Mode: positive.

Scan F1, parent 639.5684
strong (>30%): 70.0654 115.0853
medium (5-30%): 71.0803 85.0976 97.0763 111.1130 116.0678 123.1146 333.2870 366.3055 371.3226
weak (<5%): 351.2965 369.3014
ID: Ion C38H75N2O5+, likely [M+H]+ of C38H74N2O5; structure open. Class: Carboxylic acids and derivatives. Confidence 0.94. Elutes at 33.3 min.
Structure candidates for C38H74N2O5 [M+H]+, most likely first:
- CCCCCCCCCCCCCCCCC(=O)OC(CCCCCCCCCCCCC)CC(=O)NC(CCCN)C(=O)O (in silico) 0.08
- CCCCCCCCCCCCCCCCC(=O)OC(CCCCCCCC)CCCCCCC(=O)NC(CCCN)C(=O)O 0.03
- CC(C)CCCCCCCCCCCCCC(=O)OC(CCCCCCCCCCC(C)C)CC(=O)NC(CCCN)C(=O)O (in silico) 0.03
- not listed 0.86
Assigned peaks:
- 70.0654: C4H8N+
- 97.0763: C5H9N2+
- 115.0853: C5H11N2O+
- 371.3226: C21H43N2O3+

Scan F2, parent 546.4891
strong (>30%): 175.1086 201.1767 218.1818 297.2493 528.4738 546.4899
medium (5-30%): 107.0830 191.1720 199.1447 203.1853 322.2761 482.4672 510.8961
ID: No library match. No confident formula. Losses from the precursor: H2O to 528.4738, CH2O2 + H2O to 482.4672. Elutes at 33.4 min.

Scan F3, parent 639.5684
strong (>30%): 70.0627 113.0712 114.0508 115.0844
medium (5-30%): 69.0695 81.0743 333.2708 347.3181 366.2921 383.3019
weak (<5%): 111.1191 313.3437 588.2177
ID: Ion formula probably C38H75N2O5+. Elutes at 33.3 min.

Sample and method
Species: Streptomyces sp.
Mass spectrometer: 6530A Q-TOF LC/MS
Study design: Extracts of environmental Streptomyces and Nocardia actinobacterial isolates from Mexico were profiled by LC-MS/MS for natural products discovery. The design is a survey of isolates without treatment groups.
Latitude and longitude as deposited: 18.06 N, 89.48 W
Dataset: Mexican Actinobacterial Isolates
